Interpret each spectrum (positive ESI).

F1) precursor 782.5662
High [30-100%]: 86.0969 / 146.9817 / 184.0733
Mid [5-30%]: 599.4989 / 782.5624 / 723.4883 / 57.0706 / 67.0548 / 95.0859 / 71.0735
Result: Likely formula C42H82NO8P ([M+Na]+, ion C42H82NNaO8P+). Class: Glycerophospholipids. Estimated probability 0.72. RT 5.6 min.

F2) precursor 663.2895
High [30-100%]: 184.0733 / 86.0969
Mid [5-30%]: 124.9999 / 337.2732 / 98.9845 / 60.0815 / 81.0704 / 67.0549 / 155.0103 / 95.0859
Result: By mass alone: 86.0969 C5H12N+, 81.0704 C6H9+, 60.0815 C3H10N+. Formula: undetermined. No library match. RT 2.9 min.

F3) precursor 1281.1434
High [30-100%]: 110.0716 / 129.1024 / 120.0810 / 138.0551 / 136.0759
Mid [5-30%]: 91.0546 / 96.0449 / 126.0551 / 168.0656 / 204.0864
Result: By mass alone: 120.0810 C8H10N+, 110.0716 C5H8N3+, 91.0546 C7H7+. Commonly read as 120.0810 (phenylalanine immonium), 110.0716 (histidine immonium), 91.0546 (benzyl or tropylium), though other structures fit. Formula: undetermined. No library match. RT 6.0 min.

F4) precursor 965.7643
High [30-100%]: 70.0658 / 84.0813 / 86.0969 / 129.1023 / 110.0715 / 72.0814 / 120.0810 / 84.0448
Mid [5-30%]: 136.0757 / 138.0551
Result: By mass alone: 86.0969 C5H12N+, 84.0813 C5H10N+, 70.0658 C4H8N+. Commonly read as 86.0969 (leucine or isoleucine immonium), 84.0813 (lysine or pipecolate immonium), 70.0658 (proline immonium), though other structures fit. Formula: undetermined. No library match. RT 6.1 min.

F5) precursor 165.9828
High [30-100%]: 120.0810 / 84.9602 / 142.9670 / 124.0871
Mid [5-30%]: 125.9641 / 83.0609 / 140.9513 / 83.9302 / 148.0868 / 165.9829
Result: Reads as inorganic or metal-containing ion. A better scan would help confirm this. Estimated probability 0.78. RT 3.0 min.

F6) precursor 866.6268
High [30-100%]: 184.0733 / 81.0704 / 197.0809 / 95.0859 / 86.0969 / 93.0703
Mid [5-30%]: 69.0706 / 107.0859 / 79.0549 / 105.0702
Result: By mass alone: 95.0859 C7H11+, 86.0969 C5H12N+, 81.0704 C6H9+. Formula: undetermined. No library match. RT 4.9 min.

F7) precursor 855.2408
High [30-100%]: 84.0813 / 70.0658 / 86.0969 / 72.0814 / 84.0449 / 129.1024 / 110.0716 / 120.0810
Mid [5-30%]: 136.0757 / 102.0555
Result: By mass alone: 86.0969 C5H12N+, 84.0813 C5H10N+, 70.0658 C4H8N+. Commonly read as 86.0969 (leucine or isoleucine immonium), 84.0813 (lysine or pipecolate immonium), 70.0658 (proline immonium), though other structures fit. Formula: undetermined. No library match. RT 6.1 min.

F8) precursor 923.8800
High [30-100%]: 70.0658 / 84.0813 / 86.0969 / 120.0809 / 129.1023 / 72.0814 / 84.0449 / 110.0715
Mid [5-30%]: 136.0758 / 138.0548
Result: By mass alone: 86.0969 C5H12N+, 84.0813 C5H10N+, 70.0658 C4H8N+. Commonly read as 84.0813 (lysine or pipecolate immonium), 70.0658 (proline immonium), though other structures fit. Formula: undetermined. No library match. RT 5.9 min.

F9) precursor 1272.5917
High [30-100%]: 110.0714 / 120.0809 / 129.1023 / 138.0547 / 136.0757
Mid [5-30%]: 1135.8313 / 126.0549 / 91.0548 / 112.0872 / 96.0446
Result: By mass alone: 120.0809 C8H10N+, 110.0714 C5H8N3+, 91.0548 C7H7+. Commonly read as 120.0809 (phenylalanine immonium), 110.0714 (histidine immonium), though other structures fit. Formula: undetermined. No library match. RT 6.2 min.

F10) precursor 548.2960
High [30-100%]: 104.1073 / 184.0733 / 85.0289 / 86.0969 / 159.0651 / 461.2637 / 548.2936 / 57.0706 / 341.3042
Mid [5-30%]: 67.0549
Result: Tentatively the lipid LPS 18:0 (C24H48NO9P, [M+Na]+). This ion alone may not settle the call. Estimated probability 0.55. RT 3.0 min.

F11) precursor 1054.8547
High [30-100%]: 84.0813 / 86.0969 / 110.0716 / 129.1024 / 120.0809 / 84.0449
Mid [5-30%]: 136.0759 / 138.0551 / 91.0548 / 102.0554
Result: By mass alone: 110.0716 C5H8N3+, 86.0969 C5H12N+, 84.0813 C5H10N+. Commonly read as 110.0716 (histidine immonium), 86.0969 (leucine or isoleucine immonium), 84.0813 (lysine or pipecolate immonium), though other structures fit. Formula: undetermined. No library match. RT 6.1 min.

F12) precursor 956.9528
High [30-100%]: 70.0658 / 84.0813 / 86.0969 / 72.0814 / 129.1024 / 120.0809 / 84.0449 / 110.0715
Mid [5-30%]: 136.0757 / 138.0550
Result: By mass alone: 86.0969 C5H12N+, 84.0813 C5H10N+, 70.0658 C4H8N+. Commonly read as 84.0813 (lysine or pipecolate immonium), 70.0658 (proline immonium), though other structures fit. Formula: undetermined. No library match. RT 6.0 min.

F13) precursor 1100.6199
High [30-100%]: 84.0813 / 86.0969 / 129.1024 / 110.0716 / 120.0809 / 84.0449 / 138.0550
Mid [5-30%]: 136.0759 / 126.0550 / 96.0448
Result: By mass alone: 110.0716 C5H8N3+, 86.0969 C5H12N+, 84.0813 C5H10N+. Commonly read as 110.0716 (histidine immonium), 86.0969 (leucine or isoleucine immonium), 84.0813 (lysine or pipecolate immonium), though other structures fit. Formula: undetermined. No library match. RT 6.0 min.

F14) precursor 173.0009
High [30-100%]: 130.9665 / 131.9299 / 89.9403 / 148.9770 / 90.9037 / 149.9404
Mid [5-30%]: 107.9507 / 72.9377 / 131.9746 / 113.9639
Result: Reads as inorganic or metal-containing ion. Estimated probability 0.80. RT 6.6 min.

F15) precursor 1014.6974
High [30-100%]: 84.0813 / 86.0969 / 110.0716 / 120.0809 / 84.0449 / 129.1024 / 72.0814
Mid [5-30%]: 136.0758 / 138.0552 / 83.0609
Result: By mass alone: 110.0716 C5H8N3+, 86.0969 C5H12N+, 84.0813 C5H10N+. Commonly read as 110.0716 (histidine immonium), 86.0969 (leucine or isoleucine immonium), 84.0813 (lysine or pipecolate immonium), though other structures fit. Formula: undetermined. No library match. RT 6.1 min.

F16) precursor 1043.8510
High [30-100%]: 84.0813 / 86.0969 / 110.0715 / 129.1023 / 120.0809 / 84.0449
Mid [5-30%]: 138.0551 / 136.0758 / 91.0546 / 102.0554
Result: By mass alone: 110.0715 C5H8N3+, 86.0969 C5H12N+, 84.0813 C5H10N+. Commonly read as 110.0715 (histidine immonium), 86.0969 (leucine or isoleucine immonium), 84.0813 (lysine or pipecolate immonium), though other structures fit. Formula: undetermined. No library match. RT 6.0 min.

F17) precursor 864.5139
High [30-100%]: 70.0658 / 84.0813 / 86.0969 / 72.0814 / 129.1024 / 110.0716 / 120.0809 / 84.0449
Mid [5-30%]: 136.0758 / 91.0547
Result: By mass alone: 86.0969 C5H12N+, 84.0813 C5H10N+, 70.0658 C4H8N+. Commonly read as 84.0813 (lysine or pipecolate immonium), 70.0658 (proline immonium), though other structures fit. Formula: undetermined. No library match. RT 6.0 min.

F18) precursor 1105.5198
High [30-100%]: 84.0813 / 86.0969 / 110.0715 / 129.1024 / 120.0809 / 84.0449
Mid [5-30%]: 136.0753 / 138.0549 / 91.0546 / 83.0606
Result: By mass alone: 110.0715 C5H8N3+, 86.0969 C5H12N+, 84.0813 C5H10N+. Commonly read as 110.0715 (histidine immonium), 86.0969 (leucine or isoleucine immonium), 84.0813 (lysine or pipecolate immonium), though other structures fit. Formula: undetermined. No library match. RT 6.3 min.

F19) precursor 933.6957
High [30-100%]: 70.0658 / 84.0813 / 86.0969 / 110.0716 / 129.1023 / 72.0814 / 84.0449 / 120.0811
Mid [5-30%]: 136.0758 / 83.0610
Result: By mass alone: 86.0969 C5H12N+, 84.0813 C5H10N+, 70.0658 C4H8N+. Commonly read as 86.0969 (leucine or isoleucine immonium), 84.0813 (lysine or pipecolate immonium), 70.0658 (proline immonium), though other structures fit. Formula: undetermined. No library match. RT 6.2 min.

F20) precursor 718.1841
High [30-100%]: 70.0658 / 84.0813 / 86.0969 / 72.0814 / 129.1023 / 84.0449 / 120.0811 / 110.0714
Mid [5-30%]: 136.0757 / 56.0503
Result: By mass alone: 86.0969 C5H12N+, 84.0813 C5H10N+, 70.0658 C4H8N+. Commonly read as 84.0813 (lysine or pipecolate immonium), 70.0658 (proline immonium), though other structures fit. Formula: undetermined. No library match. RT 6.1 min.

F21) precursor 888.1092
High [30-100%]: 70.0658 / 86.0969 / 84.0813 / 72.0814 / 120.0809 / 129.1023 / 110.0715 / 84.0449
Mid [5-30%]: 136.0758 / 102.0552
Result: By mass alone: 86.0969 C5H12N+, 84.0813 C5H10N+, 70.0658 C4H8N+. Commonly read as 84.0813 (lysine or pipecolate immonium), 70.0658 (proline immonium), though other structures fit. Formula: undetermined. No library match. RT 5.9 min.

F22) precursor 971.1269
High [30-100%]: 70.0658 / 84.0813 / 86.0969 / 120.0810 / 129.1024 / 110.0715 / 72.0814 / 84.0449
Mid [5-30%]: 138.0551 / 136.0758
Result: By mass alone: 86.0969 C5H12N+, 84.0813 C5H10N+, 70.0658 C4H8N+. Commonly read as 84.0813 (lysine or pipecolate immonium), 70.0658 (proline immonium), though other structures fit. Formula: undetermined. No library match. RT 5.9 min.

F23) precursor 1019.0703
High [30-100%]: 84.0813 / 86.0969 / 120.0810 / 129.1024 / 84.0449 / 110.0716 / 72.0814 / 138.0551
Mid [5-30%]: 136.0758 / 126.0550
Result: By mass alone: 120.0810 C8H10N+, 86.0969 C5H12N+, 84.0813 C5H10N+. Commonly read as 120.0810 (phenylalanine immonium), 86.0969 (leucine or isoleucine immonium), 84.0813 (lysine or pipecolate immonium), though other structures fit. Formula: undetermined. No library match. RT 5.9 min.

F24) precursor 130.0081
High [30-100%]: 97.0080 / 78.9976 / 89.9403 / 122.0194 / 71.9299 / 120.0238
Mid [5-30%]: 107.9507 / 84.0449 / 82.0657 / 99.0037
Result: Formula: undetermined. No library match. RT 7.5 min.

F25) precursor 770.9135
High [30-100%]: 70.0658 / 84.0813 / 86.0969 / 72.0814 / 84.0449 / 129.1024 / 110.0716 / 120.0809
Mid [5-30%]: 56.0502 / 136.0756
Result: By mass alone: 86.0969 C5H12N+, 84.0813 C5H10N+, 70.0658 C4H8N+. Commonly read as 84.0813 (lysine or pipecolate immonium), 70.0658 (proline immonium), though other structures fit. Formula: undetermined. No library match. RT 6.1 min.

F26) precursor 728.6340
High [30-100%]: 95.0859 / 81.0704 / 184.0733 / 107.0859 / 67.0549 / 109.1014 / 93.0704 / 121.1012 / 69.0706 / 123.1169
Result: By mass alone: 107.0859 C8H11+, 95.0859 C7H11+, 81.0704 C6H9+. Formula: undetermined. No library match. RT 5.0 min.

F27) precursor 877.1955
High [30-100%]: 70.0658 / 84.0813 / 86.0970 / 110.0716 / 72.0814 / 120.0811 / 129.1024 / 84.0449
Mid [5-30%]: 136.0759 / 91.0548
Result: By mass alone: 86.0970 C5H12N+, 84.0813 C5H10N+, 70.0658 C4H8N+. Commonly read as 86.0970 (leucine or isoleucine immonium), 84.0813 (lysine or pipecolate immonium), 70.0658 (proline immonium), though other structures fit. Formula: undetermined. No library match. RT 6.1 min.

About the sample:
Species: Mus musculus
Instrument: Q Exactive
Method: C8 column, positive mode, Q Exactive
Extract: methanol-water (1:1)
Latitude and longitude as deposited: 35.19 N, 97.44 W
Material: heart slices
Title: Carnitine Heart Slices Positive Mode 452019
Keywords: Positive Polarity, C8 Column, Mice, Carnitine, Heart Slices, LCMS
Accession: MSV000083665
